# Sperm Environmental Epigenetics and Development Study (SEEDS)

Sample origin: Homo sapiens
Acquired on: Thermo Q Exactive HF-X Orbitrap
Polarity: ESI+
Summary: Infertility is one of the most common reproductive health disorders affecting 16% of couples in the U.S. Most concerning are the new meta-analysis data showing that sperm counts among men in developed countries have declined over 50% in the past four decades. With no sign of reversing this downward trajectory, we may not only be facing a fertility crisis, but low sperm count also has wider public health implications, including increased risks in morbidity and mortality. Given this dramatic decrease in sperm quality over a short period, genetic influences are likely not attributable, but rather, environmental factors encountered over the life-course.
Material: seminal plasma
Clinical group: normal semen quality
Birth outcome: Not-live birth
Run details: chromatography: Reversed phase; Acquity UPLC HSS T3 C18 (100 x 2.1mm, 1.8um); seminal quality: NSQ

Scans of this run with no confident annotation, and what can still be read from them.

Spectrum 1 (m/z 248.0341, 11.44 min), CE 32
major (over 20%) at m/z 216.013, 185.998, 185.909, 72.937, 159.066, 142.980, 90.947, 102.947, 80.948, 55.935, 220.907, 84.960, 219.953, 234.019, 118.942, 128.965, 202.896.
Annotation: Likely inorganic or metal-containing ion. Confidence 0.80. The spectrum may be mixed.

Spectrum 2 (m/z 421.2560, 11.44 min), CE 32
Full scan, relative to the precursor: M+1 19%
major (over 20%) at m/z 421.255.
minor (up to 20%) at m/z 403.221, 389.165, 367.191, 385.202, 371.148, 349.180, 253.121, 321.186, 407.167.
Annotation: Best ion formula, uncertain: C22H38NaO6+. A better scan would help confirm this.

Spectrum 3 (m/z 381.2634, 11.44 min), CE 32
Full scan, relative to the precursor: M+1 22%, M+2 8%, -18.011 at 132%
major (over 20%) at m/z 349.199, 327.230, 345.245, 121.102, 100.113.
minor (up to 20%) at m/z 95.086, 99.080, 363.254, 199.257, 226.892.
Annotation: Best ion formula, uncertain: C22H37O5+.

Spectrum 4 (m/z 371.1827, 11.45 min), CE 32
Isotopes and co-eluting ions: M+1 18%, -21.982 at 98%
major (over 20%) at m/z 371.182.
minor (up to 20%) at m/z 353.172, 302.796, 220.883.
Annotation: C20H28NaO5+; most likely C20H28O5 as [M+Na]+. No structure assigned. Confidence 0.75.
Assigned peaks: 353.172: C20H26NaO4+ (loss of H2O); 371.182: C20H28NaO5+ (precursor)

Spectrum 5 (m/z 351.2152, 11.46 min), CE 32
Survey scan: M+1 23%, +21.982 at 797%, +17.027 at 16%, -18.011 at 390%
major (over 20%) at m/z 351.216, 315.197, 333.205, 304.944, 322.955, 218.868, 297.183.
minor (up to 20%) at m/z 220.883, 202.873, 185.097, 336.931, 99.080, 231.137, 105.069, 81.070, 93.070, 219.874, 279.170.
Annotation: C20H31O5+; most likely C20H30O5 as [M+H]+. No structure assigned. Confidence 0.76.
Ranked candidates for C20H30O5 [M+H]+: 12% 19-hydroxy-PGB2, CC(O)CCCC(O)C=CC1=C(CC=CCCCC(=O)O)C(=O)CC1; 88% not listed
Assigned peaks: 81.070: C6H9+; 93.070: C7H9+; 99.080: C6H11O+; 105.069: C8H9+; 185.097: C13H13O+; 315.197: C20H27O3+ (loss of 2 H2O); 333.205: C20H29O4+ (loss of H2O); 351.216: C20H31O5+ (precursor)

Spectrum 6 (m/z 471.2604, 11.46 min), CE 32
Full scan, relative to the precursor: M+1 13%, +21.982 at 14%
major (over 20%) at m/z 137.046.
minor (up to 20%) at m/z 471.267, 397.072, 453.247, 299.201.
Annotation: Best ion formula, uncertain: C25H35N4O5+. A better scan would help confirm this. Confidence 0.72.
Assigned peaks: 137.046: C5H5N4O+; 299.201: C20H27O2+

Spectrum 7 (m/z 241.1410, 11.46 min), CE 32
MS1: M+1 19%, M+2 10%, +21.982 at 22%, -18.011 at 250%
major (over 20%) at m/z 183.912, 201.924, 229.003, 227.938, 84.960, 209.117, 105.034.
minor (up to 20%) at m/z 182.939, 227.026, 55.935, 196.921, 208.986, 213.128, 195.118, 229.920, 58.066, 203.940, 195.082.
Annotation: Low-mass fragments fit 58.066 C3H8N+. No confident formula. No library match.

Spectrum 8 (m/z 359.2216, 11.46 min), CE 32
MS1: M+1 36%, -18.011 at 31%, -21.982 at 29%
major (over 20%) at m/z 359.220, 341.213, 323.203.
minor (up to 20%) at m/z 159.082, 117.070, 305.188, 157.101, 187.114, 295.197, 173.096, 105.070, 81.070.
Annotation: Ion formula C22H31O4+; adduct and structure open.

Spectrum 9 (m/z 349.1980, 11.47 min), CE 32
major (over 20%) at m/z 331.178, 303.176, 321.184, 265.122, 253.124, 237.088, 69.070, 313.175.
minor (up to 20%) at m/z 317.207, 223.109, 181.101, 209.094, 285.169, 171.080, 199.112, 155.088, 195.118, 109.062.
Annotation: Best ion formula, uncertain: C18H30NaO5+. A better scan would help confirm this. The spectrum may be mixed.

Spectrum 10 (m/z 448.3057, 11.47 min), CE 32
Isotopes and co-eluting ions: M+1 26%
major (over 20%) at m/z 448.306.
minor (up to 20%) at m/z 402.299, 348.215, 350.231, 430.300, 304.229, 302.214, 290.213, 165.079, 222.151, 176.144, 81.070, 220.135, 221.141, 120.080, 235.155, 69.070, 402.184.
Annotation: Best ion formula, uncertain: C26H42NO5+.

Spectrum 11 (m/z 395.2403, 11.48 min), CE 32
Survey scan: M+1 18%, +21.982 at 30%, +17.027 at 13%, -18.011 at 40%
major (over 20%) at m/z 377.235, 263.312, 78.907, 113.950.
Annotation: Best ion formula, uncertain: C20H36NaO6+. A better scan would help confirm this.

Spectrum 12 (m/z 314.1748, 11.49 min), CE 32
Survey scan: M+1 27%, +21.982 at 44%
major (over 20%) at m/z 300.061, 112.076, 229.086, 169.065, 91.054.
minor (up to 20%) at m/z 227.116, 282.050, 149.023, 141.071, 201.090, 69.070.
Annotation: Low-mass fragments fit 112.076 C6H10NO+, 91.054 C7H7+, 69.070 C5H9+. No confident formula. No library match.

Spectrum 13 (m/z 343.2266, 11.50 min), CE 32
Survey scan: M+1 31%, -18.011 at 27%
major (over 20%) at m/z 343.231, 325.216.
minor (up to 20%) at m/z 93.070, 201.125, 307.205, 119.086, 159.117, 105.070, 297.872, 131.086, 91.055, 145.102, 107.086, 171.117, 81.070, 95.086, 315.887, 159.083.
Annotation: Mass differences fit H2O to 325.216, 2 H2O to 307.205. Candidate ion formulas, none certain: C22H31O3+, score 0.96. Under C22H31O3+: peaks explained: 325.216 C22H29O2+, 171.117 C13H15+, 159.117 C12H15+, 145.102 C11H13+, 131.086 C10H11+, 119.086 C9H11+, 107.086 C8H11+, 105.070 C8H9+, 95.086 C7H11+, 93.070 C7H9+, 91.055 C7H7+, 81.070 C6H9+. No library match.

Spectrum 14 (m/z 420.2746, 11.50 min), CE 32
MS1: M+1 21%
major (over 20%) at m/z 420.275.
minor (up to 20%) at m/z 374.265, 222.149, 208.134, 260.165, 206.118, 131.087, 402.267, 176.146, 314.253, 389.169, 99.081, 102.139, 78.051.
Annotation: Best ion formula, uncertain: C24H38NO5+. A better scan would help confirm this.

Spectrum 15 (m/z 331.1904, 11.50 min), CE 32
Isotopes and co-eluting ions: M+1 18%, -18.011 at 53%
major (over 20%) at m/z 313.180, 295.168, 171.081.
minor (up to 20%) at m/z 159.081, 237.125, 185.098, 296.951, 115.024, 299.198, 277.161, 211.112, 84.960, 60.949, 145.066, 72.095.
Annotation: Mass differences fit H2O to 313.180, 2 H2O to 295.168. Candidate ion formulas, none certain: C20H27O4+, score 0.82. Under C20H27O4+: assigned ions: 313.180 C20H25O3+, 211.112 C15H15O+, 171.081 C12H11O+, 159.081 C11H11O+. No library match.

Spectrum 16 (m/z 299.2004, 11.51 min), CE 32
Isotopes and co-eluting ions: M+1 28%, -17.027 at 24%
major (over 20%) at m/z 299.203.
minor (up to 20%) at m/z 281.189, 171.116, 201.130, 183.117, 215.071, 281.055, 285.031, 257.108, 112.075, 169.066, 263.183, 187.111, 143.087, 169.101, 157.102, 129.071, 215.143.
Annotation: Ion formula C20H27O2+; adduct and structure open.

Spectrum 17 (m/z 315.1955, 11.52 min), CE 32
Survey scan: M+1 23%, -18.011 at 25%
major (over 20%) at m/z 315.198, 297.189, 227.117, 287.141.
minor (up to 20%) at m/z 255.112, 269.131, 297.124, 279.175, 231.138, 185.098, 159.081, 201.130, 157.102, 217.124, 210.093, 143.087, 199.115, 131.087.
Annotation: Mass differences fit 2 H2O to 279.175. No confident formula. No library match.

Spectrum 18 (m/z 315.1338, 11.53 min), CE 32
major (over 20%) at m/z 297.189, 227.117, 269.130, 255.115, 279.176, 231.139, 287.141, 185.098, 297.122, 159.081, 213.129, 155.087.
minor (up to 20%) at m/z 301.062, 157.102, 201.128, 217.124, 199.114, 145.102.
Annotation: Best ion formula, uncertain: C17H19N2O4+. A better scan would help confirm this. The spectrum may be mixed.

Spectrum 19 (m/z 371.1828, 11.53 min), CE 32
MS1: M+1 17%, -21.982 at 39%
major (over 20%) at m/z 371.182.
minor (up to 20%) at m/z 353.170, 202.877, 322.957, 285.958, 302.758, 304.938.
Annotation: Best ion formula, uncertain: C20H28NaO5+. A better scan would help confirm this.

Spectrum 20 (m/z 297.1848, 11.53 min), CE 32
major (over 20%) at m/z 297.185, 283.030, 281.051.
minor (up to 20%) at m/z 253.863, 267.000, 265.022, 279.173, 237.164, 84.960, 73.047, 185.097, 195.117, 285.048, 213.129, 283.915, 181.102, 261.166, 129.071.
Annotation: Ion formula C20H25O2+; adduct and structure open. A better scan would help confirm this. The spectrum may be mixed.

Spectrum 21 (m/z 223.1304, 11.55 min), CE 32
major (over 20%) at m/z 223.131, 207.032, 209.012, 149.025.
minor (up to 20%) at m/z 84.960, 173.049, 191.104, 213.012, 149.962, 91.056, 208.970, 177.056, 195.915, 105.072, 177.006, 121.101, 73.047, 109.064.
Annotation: Likely siloxane background ion. Confidence 0.95. The spectrum may be mixed.

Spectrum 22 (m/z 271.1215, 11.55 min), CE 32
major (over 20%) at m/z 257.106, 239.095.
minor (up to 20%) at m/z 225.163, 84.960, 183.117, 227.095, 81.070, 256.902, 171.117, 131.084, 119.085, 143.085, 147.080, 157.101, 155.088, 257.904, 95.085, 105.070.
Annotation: Likely metal adduct ion. Confidence 0.72. The spectrum may be mixed.

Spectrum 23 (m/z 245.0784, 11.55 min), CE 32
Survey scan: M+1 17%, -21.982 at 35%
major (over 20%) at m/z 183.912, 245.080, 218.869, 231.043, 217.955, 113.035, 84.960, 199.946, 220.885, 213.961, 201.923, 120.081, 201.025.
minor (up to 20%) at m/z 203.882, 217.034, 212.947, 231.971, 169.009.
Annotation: Mass differences fit C5H8O4 to 113.035. Low-mass fragments fit 113.035 C4H5N2O2+. No confident formula. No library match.

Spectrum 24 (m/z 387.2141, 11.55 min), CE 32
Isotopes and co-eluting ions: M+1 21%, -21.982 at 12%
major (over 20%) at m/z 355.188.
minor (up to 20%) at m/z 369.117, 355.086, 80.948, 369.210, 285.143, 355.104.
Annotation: Ion formula C21H32NaO5+; adduct and structure open. A better scan would help confirm this. Confidence 0.90.
Assigned peaks: 355.188: C20H28NaO4+ (loss of CH4O)

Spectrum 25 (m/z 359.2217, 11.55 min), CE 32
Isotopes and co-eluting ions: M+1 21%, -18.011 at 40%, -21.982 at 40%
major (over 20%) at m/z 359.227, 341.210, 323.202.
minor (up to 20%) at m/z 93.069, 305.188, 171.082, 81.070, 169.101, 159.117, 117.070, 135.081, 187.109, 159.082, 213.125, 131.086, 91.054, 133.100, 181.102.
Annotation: Mass differences fit 2 H2O to 323.202. Low-mass fragments fit 169.101 C13H13+, 159.117 C12H15+, 135.081 C9H11O+, 117.070 C9H9+, 93.069 C7H9+, 91.054 C7H7+, 81.070 C6H9+. No confident formula. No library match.
